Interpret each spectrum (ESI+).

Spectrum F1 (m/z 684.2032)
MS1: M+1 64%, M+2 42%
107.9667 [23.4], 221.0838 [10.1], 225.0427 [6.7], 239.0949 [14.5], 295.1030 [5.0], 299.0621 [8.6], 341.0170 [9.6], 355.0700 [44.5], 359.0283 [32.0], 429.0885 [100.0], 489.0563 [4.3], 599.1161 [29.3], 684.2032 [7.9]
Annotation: Likely siloxane background ion. (p = 0.95). Retention 172 s. Energy setting: 23.

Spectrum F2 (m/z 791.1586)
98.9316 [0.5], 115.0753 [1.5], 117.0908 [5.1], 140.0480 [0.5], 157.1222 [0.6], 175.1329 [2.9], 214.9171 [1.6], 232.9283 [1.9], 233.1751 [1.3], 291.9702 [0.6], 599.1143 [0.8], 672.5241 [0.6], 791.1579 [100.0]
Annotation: Tentative composition C40H32NaO16+. This ion alone may not settle the call. The spectrum may be mixed. Retention 173 s. Energy setting: 23.

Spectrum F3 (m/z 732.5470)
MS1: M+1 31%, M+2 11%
83.8920 [7.7], 110.0879 [6.7], 115.0754 [16.5] <C6H11O2+>, 117.0910 [100.0] <C6H13O2+>, 134.8822 [6.7], 175.1327 [54.2] <C9H19O3+>, 178.8316 [7.1], 183.9937 [8.1], 203.0855 [31.9] <C16H11+>, 233.1744 [35.1] <C12H25O4+>, 291.2196 [7.6], 390.3321 [7.3], 439.0225 [6.7], 449.3973 [7.0]
Annotation: [M+NH4]+ of C36H74O13; best candidate, uncertain: PPG (12), CC(O)COC(C)COC(C)COC(C)COC(C)COC(C)COC(C)COC(C)COC(C)COC(C)COC(C)COC(C)CO. Class: Organooxygen compounds. (p = 0.65). Retention 173 s. Energy setting: 23.
Possible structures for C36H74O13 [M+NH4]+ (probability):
PPG (12), CC(O)COC(C)COC(C)COC(C)COC(C)COC(C)COC(C)COC(C)COC(C)COC(C)COC(C)COC(C)CO: 0.65
none of these: 0.35

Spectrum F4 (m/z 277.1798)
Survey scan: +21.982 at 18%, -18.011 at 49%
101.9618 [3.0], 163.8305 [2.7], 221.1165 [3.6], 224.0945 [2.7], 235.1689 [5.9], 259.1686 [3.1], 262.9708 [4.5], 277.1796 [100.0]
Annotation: The ion is C17H25O3+. Retention 173 s. Energy setting: 23.

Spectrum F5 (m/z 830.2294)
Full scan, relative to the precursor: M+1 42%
193.0495 [10.2] <C10H9O4+>, 813.2021 [100.0] <C42H37O17+ loss of NH3>, 814.2043 [4.7]
Annotation: [M+NH4]+ of C42H36O17; best candidate, uncertain: O=C1OCCOCCOC(=O)c2ccc(cc2)C(=O)OCCOC(=O)c2ccc(cc2)C(=O)OCCOC(=O)c2ccc(cc2)C(=O)OCCOC(=O)c2ccc1cc2. (p = 0.54). Retention 174 s. Energy setting: 23.
Possible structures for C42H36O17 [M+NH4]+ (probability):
O=C1OCCOCCOC(=O)c2ccc(cc2)C(=O)OCCOC(=O)c2ccc(cc2)C(=O)OCCOC(=O)c2ccc(cc2)C(=O)OCCOC(=O)c2ccc1cc2: 0.54
none of these: 0.46

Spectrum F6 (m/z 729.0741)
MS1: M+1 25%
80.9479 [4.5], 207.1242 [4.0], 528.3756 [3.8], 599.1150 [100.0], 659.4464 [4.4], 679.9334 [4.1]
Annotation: Not annotated. Retention 174 s. Energy setting: 23.

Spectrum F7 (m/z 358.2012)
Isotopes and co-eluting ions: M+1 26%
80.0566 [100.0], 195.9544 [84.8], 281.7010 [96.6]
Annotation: Tentative composition C21H28NO4+. Retention 174 s. Energy setting: 23.

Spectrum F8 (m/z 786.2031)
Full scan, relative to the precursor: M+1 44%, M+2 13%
193.0496 [24.6] <C10H9O4+>, 769.1759 [100.0] <C40H33O16+ loss of NH3>, 770.1791 [3.5]
Annotation: Likely O=C1OCCOC(=O)c2ccc(cc2)C(=O)OCCOC(=O)c2ccc(cc2)C(=O)OCCOC(=O)c2ccc(cc2)C(=O)OCCOC(=O)c2ccc1cc2 (C40H32O16, [M+NH4]+). (p = 0.72). Retention 175 s. Energy setting: 23.
Possible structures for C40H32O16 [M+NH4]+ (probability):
O=C1OCCOC(=O)c2ccc(cc2)C(=O)OCCOC(=O)c2ccc(cc2)C(=O)OCCOC(=O)c2ccc(cc2)C(=O)OCCOC(=O)c2ccc1cc2: 0.72
none of these: 0.28

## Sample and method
Species: Homo sapiens
Acquired on: Thermo Orbitrap Exploris 240
Preparation in this study: Cells washed with PBS, scraped in cold 50% methanol, lipids extracted twice with chloroform, dried, resuspended in methanol:chloroform:isopropanol 1:1:1; reverse-phase C18 UHPLC, Orbitrap Exploris 240, positive mode, full scan with dd-MS2.
Study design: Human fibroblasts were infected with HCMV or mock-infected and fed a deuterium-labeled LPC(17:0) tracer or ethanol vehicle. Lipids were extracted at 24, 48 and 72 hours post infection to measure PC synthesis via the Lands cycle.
Strain: HFF-hTERT fibroblasts
Material: cultured fibroblast cells
Treatment: HCMV infection (TB40/E-GFP)
Time: 24 hours post infection
Study: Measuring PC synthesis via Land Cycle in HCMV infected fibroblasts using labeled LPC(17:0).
